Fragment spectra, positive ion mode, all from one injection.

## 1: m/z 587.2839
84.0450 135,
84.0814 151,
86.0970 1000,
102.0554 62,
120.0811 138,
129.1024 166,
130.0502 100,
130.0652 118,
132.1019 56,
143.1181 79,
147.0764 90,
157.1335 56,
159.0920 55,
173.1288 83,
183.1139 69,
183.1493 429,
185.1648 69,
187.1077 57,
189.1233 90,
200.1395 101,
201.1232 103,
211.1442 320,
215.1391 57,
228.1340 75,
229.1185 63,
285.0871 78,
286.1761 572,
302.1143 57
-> Low-mass fragments fit 173.1288 C8H17N2O2+, 159.0920 C10H11N2+, 157.1335 C8H17N2O+, 143.1181 C7H15N2O+, 132.1019 C6H14NO2+, 130.0652 C9H8N+, 130.0502 C5H8NO3+, 129.1024 C6H13N2O+, 120.0811 C8H10N+, 102.0554 C4H8NO2+, 86.0970 C5H12N+, 84.0814 C5H10N+, 84.0450 C4H6NO+. tR 4.9 min.

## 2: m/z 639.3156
84.0450 164 (C4H6NO+),
84.0814 228 (C5H10N+),
86.0970 1000 (C5H12N+),
101.0715 98 (C4H9N2O+),
102.0553 90 (C4H8NO2+),
104.0533 250 (C4H10NS+),
110.0717 110 (C5H8N3+),
113.0713 102 (C5H9N2O+),
120.0810 507 (C8H10N+),
129.1023 274 (C6H13N2O+),
136.0759 184 (C8H10NO+),
159.0919 75 (C10H11N2+),
161.0744 66 (C6H13N2OS+),
166.0865 175 (C9H12NO2+),
187.1438 71 (C9H19N2O2+),
189.0688 97 (C7H13N2O2S+),
197.1285 217 (C10H17N2O2+),
203.1033 82,
215.1384 82 (C10H19N2O3+),
221.1277 73 (C12H17N2O2+),
237.1237 129 (C12H17N2O3+),
254.1498 351 (C12H20N3O3+),
260.1056 66,
263.1404 80,
272.1604 98 (C12H22N3O4+),
290.1166 81 (C11H20N3O4S+),
327.2022 119,
361.1530 71 (C14H25N4O5S+)
-> Ion C29H47N6O8S+, likely [M+H]+ of C29H46N6O8S; structure open. Estimated probability 0.73. tR 5.0 min.

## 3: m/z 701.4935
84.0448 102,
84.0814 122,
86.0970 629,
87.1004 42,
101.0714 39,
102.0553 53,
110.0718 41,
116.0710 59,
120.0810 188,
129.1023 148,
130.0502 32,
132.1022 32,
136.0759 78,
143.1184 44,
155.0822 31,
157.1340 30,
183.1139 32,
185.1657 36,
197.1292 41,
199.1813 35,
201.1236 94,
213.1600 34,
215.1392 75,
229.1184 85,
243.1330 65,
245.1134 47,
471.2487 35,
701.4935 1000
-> Low-mass fragments fit 143.1184 C7H15N2O+, 136.0759 C8H10NO+, 132.1022 C6H14NO2+, 130.0502 C5H8NO3+, 129.1023 C6H13N2O+, 120.0810 C8H10N+, 116.0710 C5H10NO2+, 102.0553 C4H8NO2+, 101.0714 C4H9N2O+, 86.0970 C5H12N+, 84.0814 C5H10N+, 84.0448 C4H6NO+. tR 5.2 min.

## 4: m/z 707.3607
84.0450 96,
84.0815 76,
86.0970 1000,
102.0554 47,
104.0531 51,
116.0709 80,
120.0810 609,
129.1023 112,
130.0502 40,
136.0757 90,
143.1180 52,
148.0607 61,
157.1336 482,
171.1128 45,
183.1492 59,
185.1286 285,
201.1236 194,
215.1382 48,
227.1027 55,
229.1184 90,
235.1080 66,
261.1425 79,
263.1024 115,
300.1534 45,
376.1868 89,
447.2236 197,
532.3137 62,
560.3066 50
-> Low-mass fragments fit 157.1336 C8H17N2O+, 148.0607 C5H10NO4+, 143.1180 C7H15N2O+, 136.0757 C8H10NO+, 129.1023 C6H13N2O+, 120.0810 C8H10N+, 116.0709 C5H10NO2+, 86.0970 C5H12N+, 84.0450 C4H6NO+. tR 5.5 min.

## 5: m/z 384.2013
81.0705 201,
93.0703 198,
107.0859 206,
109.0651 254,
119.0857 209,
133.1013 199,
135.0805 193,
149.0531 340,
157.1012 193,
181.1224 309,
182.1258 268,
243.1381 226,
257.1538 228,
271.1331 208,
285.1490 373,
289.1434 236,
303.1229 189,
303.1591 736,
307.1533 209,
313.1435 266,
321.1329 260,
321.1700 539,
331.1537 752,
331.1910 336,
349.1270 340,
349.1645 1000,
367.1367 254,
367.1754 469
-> Losses from the precursor: NH3 to 367.1754, H2O + NH3 to 349.1645, C8H13NO5 to 181.1224. Tentative formulas, best first: C19H30NO7+ (77% of fragment height). Top candidate: [M+NH4]+ of C19H26O7. If C19H30NO7+: fragment formulas: 367.1754 C19H27O7+, 349.1645 C19H25O6+, 331.1537 C19H23O5+, 321.1700 C18H25O5+, 321.1329 C17H21O6+, 313.1435 C19H21O4+, 307.1533 C17H23O5+, 303.1591 C18H23O4+, 303.1229 C17H19O5+, 289.1434 C17H21O4+, 285.1490 C18H21O3+, 271.1331 C17H19O3+, 257.1538 C17H21O2+, 243.1381 C16H19O2+, 181.1224 C11H17O2+, 157.1012 C12H13+, 135.0805 C9H11O+, 119.0857 C9H11+, 109.0651 C7H9O+, 107.0859 C8H11+, 93.0703 C7H9+, 81.0705 C6H9+. tR 6.0 min.

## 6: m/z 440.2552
79.0548 35,
81.0705 27,
91.0547 52 (C7H7+),
93.0704 39,
95.0861 35,
105.0703 35,
107.0859 32,
109.0651 20,
117.0702 26,
119.0858 69 (C9H11+),
131.0856 36,
133.1011 25,
145.1011 33,
154.0862 56 (C8H12NO2+),
173.1325 33,
236.1644 50 (C14H22NO2+),
387.1816 23,
405.1962 24,
408.2299 1000 (C24H30N3O3+ loss of CH4O),
440.2563 102 (precursor)
-> Ion formula probably C25H34N3O4+. This spectrum alone may not be enough to confirm it. Estimated probability 0.52. tR 6.5 min.

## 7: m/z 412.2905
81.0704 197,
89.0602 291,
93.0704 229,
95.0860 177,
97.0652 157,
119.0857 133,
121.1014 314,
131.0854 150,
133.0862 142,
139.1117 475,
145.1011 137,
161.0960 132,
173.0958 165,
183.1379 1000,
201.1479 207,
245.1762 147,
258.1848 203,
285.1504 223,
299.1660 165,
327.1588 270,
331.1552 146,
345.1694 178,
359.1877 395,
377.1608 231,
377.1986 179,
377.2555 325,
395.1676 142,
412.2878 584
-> Low-mass fragments fit 139.1117 C9H15O+, 131.0854 C10H11+, 121.1014 C9H13+, 119.0857 C9H11+, 97.0652 C6H9O+, 95.0860 C7H11+, 93.0704 C7H9+, 89.0602 C4H9O2+, 81.0704 C6H9+. tR 6.7 min.

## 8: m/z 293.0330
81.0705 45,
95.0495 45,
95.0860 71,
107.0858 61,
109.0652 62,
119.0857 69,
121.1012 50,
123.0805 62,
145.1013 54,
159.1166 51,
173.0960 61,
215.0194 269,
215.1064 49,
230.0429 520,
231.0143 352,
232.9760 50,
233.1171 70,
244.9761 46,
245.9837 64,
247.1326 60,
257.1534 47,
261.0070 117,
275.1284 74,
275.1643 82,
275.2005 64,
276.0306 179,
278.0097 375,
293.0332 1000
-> Losses from the precursor: CH4O to 261.0070. Low-mass fragments fit 123.0805 C8H11O+, 109.0652 C7H9O+, 107.0858 C8H11+, 95.0860 C7H11+, 95.0495 C6H7O+, 81.0705 C6H9+. Tentative formulas, best first: C10H13O8S+ (70% of fragment height). tR 6.8 min.

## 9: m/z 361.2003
81.0704 198 (C6H9+),
91.0547 196 (C7H7+),
93.0704 202 (C7H9+),
95.0496 201 (C6H7O+),
105.0702 213 (C8H9+),
107.0858 164 (C8H11+),
109.0651 196 (C7H9O+),
119.0857 201 (C9H11+),
121.0650 148 (C8H9O+),
123.0806 142 (C8H11O+),
131.0855 153 (C10H11+),
133.1012 141,
135.0806 155 (C9H11O+),
147.0805 149,
157.0414 746,
157.1013 157 (C12H13+),
159.0804 147 (C11H11O+),
161.0960 207 (C11H13O+),
173.0961 363 (C12H13O+),
215.1063 158 (C14H15O2+),
269.1542 173 (C18H21O2+ loss of C3H8O3),
283.1331 168 (C18H19O3+ loss of C3H10O2),
297.1491 171 (C19H21O3+ loss of C2H8O2),
315.1586 179 (C19H23O4+ loss of C2H6O),
325.1432 206,
343.1537 355,
343.1910 156 (C21H27O4+ loss of H2O),
361.1999 1000 (precursor)
-> Composition C21H29O5+; not identified further. Estimated probability 1.00. tR 6.9 min.

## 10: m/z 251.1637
93.0703 240 (C7H9+),
95.0496 302 (C6H7O+),
95.0860 263 (C7H11+),
105.0703 254 (C8H9+),
107.0858 327 (C8H11+),
109.1015 406 (C8H13+),
119.0857 297 (C9H11+),
121.1013 321 (C9H13+),
123.0807 306 (C8H11O+),
131.0856 241 (C10H11+),
133.1013 325,
135.0806 269 (C9H11O+),
145.1012 332,
147.1167 234 (C11H15+),
149.0959 318 (C10H13O+),
173.1325 348 (C13H17+ loss of C2H6O3),
175.1119 237 (C12H15O+ loss of C3H8O2),
179.1064 235 (C11H15O2+ loss of C4H8O),
187.1480 264 (C14H19+ loss of CH2O2 + H2O),
191.1066 436 (C12H15O2+ loss of C3H8O),
191.1431 276 (C13H19O+ loss of C2H4O2),
193.1223 358 (C12H17O2+ loss of C3H6O),
205.1222 375 (C13H17O2+ loss of C2H6O),
205.1586 313 (C14H21O+ loss of CH2O2),
215.1433 300 (C15H19O+ loss of 2 H2O),
233.1163 499,
233.1528 961 (C15H21O2+ loss of H2O),
251.1635 1000 (precursor)
-> Ion C15H23O3+, likely [M+H]+ of C15H22O3; structure open. Estimated probability 0.89. tR 8.1 min.

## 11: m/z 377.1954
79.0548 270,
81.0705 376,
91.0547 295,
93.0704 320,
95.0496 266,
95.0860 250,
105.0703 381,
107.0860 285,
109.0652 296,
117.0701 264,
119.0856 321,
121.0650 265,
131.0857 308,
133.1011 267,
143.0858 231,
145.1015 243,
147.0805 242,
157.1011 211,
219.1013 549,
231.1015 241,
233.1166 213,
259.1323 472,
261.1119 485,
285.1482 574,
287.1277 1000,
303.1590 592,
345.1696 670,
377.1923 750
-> Losses from the precursor: CH4O to 345.1696. Tentative formulas, best first: C21H29O6+ (100% of fragment height). Top candidate: [M+H]+ of C21H28O6. If C21H29O6+: peaks explained: 345.1696 C20H25O5+, 303.1590 C18H23O4+, 287.1277 C17H19O4+, 285.1482 C18H21O3+, 261.1119 C15H17O4+, 259.1323 C16H19O3+, 233.1166 C14H17O3+, 231.1015 C14H15O3+, 219.1013 C13H15O3+, 157.1011 C12H13+, 143.0858 C11H11+, 131.0857 C10H11+, 121.0650 C8H9O+, 119.0856 C9H11+, 117.0701 C9H9+, 109.0652 C7H9O+, 107.0860 C8H11+, 105.0703 C8H9+, 95.0860 C7H11+, 95.0496 C6H7O+, 93.0704 C7H9+, 91.0547 C7H7+, 81.0705 C6H9+, 79.0548 C6H7+. tR 8.4 min.

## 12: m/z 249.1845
81.0705 351 (C6H9+),
91.0546 301 (C7H7+),
93.0704 272 (C7H9+),
95.0860 213 (C7H11+),
105.0702 287 (C8H9+),
107.0859 258 (C8H11+),
109.0652 292 (C7H9O+),
119.0858 421 (C9H11+),
121.1014 245 (C9H13+),
131.0856 274 (C10H11+),
133.1013 323,
135.0806 260 (C9H11O+),
137.0597 1000 (C8H9O2+),
143.0856 241,
147.0804 261,
147.1167 274 (C11H15+),
157.1013 238,
161.0961 354 (C11H13O+ loss of C5H12O),
171.1169 268 (C13H15+ loss of C3H10O2),
175.1118 322 (C12H15O+ loss of C4H10O),
185.1328 235 (C14H17+ loss of C2H8O2),
189.0910 315,
189.1273 383 (C13H17O+ loss of C3H8O),
203.1432 249 (C14H19O+ loss of C2H6O),
217.0859 258,
231.1380 461,
231.1736 260 (C16H23O+ loss of H2O),
249.1853 342 (precursor)
-> Ion C16H25O2+, likely [M+H]+ of C16H24O2; structure open. Estimated probability 0.74. tR 8.8 min.

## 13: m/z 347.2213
79.0549 261 (C6H7+),
81.0705 285 (C6H9+),
91.0546 278 (C7H7+),
93.0704 343 (C7H9+),
95.0860 255 (C7H11+),
105.0702 313 (C8H9+),
107.0858 245 (C8H11+),
109.0651 314 (C7H9O+),
119.0857 368 (C9H11+),
121.0651 319 (C8H9O+),
121.1013 301 (C9H13+),
125.0599 379 (C7H9O2+),
131.0857 265 (C10H11+),
133.1012 371,
145.1011 362,
149.0597 780 (C9H9O2+),
157.1010 341 (C12H13+),
163.0752 503 (C10H11O2+),
191.0702 1000 (C11H11O3+),
266.1617 324,
269.1537 474 (C18H21O2+ loss of C3H10O2),
283.1693 293 (C19H23O2+ loss of C2H8O2),
284.1725 466,
293.1533 237,
294.1568 486,
311.1648 579,
329.1745 294,
347.2213 326 (precursor)
-> Ion C21H31O4+, likely [M+H]+ of C21H30O4; structure open. Estimated probability 0.85. tR 9.0 min.
Possible structures for C21H30O4 [M+H]+ (probability): Corticosterone, CC12CCC(=O)C=C1CCC1C2C(O)CC2(C)C(C(=O)CO)CCC12 (0.16) | COC(=O)C=C(C)C=CC=C(C)C=C=C1C(C)(C)CC(O)CC1(C)O (0.08) | 2beta,21-Dihydroxypregn-4-ene-3,20-dione, CC12CC(O)C(=O)C=C1CCC1C2CCC2(C)C(C(=O)CO)CCC12 (0.03) | CC1=CC2(C)OCC(C)=C2CCC(C(=O)O)=CCCC2(C)OC2CC1 (0.03) | none of these (0.70)

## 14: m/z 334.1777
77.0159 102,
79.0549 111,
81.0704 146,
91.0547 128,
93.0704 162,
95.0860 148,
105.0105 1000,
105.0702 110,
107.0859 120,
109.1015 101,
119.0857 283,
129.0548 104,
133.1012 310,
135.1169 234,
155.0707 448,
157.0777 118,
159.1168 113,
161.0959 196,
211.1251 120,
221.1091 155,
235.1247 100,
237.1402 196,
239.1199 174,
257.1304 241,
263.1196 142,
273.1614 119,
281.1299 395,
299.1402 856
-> Reads as calcium adduct ion (CaC13H30N2O5+). Estimated probability 0.54. tR 9.2 min.

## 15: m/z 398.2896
79.0549 520 (C6H7+),
81.0705 539 (C6H9+),
91.0547 820 (C7H7+),
93.0704 688 (C7H9+),
95.0861 445 (C7H11+),
105.0702 594 (C8H9+),
107.0859 467 (C8H11+),
117.0702 1000 (C9H9+),
119.0857 685 (C9H11+),
121.1014 346 (C9H13+),
129.0700 483 (C10H9+),
131.0857 742 (C10H11+),
133.1012 739,
135.0805 357 (C9H11O+),
139.0754 356 (C8H11O2+),
140.0376 445,
141.0700 388 (C11H9+),
143.0857 496 (C11H11+),
145.1011 562,
149.0962 353 (C10H13O+),
157.1012 507 (C12H13+),
159.1168 571 (C12H15+),
161.0960 901 (C11H13O+),
169.1015 339 (C13H13+),
171.1172 412 (C13H15+),
173.1326 366 (C13H17+),
183.1168 658 (C14H15+),
201.1273 596 (C14H17O+)
-> Ion C22H40NO5+, likely [M+NH4]+ of C22H36O5; structure open. Estimated probability 0.78. tR 9.8 min.

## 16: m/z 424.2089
79.0548 78 (C6H7+),
81.0705 92 (C6H9+),
85.1017 51 (C6H13+),
91.0547 107 (C7H7+),
93.0704 111 (C7H9+),
95.0497 62 (C6H7O+),
95.0860 70 (C7H11+),
105.0702 82 (C8H9+),
107.0859 69 (C8H11+),
109.0651 64 (C7H9O+),
117.0703 97 (C9H9+),
119.0858 104 (C9H11+),
121.1014 59 (C9H13+),
126.0317 76 (C7H5NNa+),
129.0700 73 (C10H9+),
131.0857 88 (C10H11+),
133.1013 60,
135.0805 57 (C9H11O+),
143.0856 71 (C11H11+),
145.1012 82,
147.0805 109,
157.1012 60 (C12H13+),
159.1168 56 (C12H15+),
164.0470 89 (C10H7NNa+),
169.1008 78 (C13H13+),
182.0578 83 (C10H9NNaO+),
406.3081 449,
424.2091 1000 (precursor)
-> Ion formula probably C23H31NNaO5+. This ion alone may not settle the call. Estimated probability 0.83. tR 10.2 min.

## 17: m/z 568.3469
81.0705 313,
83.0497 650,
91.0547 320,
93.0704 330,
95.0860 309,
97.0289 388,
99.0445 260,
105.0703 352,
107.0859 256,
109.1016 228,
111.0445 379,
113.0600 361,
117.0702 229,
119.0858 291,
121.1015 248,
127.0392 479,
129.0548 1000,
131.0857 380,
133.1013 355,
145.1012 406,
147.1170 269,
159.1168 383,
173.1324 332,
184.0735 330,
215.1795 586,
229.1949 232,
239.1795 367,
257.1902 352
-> Tentative formulas, best first: C30H50NO9+ (100% of fragment height). If C30H50NO9+: fragments: 257.1902 C18H25O+, 239.1795 C18H23+, 229.1949 C17H25+, 215.1795 C16H23+, 173.1324 C13H17+, 159.1168 C12H15+, 147.1170 C11H15+, 131.0857 C10H11+, 129.0548 C6H9O3+, 127.0392 C6H7O3+, 121.1015 C9H13+, 119.0858 C9H11+, 117.0702 C9H9+, 113.0600 C6H9O2+, 111.0445 C6H7O2+, 109.1016 C8H13+, 107.0859 C8H11+, 105.0703 C8H9+, 99.0445 C5H7O2+, 97.0289 C5H5O2+, 95.0860 C7H11+, 93.0704 C7H9+, 91.0547 C7H7+, 83.0497 C5H7O+, 81.0705 C6H9+. tR 10.3 min.

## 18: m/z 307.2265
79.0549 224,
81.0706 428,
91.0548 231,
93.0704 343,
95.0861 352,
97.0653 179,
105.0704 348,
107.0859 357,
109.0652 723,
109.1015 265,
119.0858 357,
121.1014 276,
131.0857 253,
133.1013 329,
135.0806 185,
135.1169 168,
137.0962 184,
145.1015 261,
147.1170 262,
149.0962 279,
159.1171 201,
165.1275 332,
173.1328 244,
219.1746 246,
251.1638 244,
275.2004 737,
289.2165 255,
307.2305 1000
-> Losses from the precursor: H2O to 289.2165, CH4O to 275.2004, C4H8 to 251.1638. Low-mass fragments fit 173.1328 C13H17+, 165.1275 C11H17O+, 159.1171 C12H15+, 149.0962 C10H13O+, 147.1170 C11H15+, 137.0962 C9H13O+, 135.1169 C10H15+, 135.0806 C9H11O+, 131.0857 C10H11+, 121.1014 C9H13+, 119.0858 C9H11+, 109.1015 C8H13+, 109.0652 C7H9O+, 107.0859 C8H11+, 105.0704 C8H9+, 97.0653 C6H9O+, 95.0861 C7H11+, 93.0704 C7H9+, 91.0548 C7H7+, 79.0549 C6H7+. tR 10.7 min.

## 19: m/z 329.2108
79.0548 447 (C6H7+),
81.0705 437 (C6H9+),
91.0546 362 (C7H7+),
93.0704 341 (C7H9+),
95.0861 394 (C7H11+),
97.0651 239 (C6H9O+),
101.0601 1000 (C5H9O2+),
105.0703 460 (C8H9+),
107.0494 254 (C7H7O+),
107.0858 250 (C8H11+),
109.0651 404 (C7H9O+),
117.0701 325 (C9H9+),
119.0857 320 (C9H11+),
123.0806 269 (C8H11O+),
129.0548 586 (C6H9O3+),
129.0696 340 (C10H9+),
131.0856 356 (C10H11+),
133.1013 295,
135.0806 261 (C9H11O+),
143.0858 371 (C11H11+),
145.1012 300,
147.0801 265,
149.0961 322 (C10H13O+),
157.1012 239 (C12H13+),
159.1170 238 (C12H15+),
191.1429 288 (C13H19O+),
297.1842 430 (C20H25O2+ loss of CH4O),
329.2105 907 (precursor)
-> A weak lead: FA 20:7;O methyl ester, C21H28O3, [M+H]+. Estimated probability 0.54. tR 10.8 min.

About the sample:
Source given for the study: environmental samples
Instrument: Q Exactive
Preparation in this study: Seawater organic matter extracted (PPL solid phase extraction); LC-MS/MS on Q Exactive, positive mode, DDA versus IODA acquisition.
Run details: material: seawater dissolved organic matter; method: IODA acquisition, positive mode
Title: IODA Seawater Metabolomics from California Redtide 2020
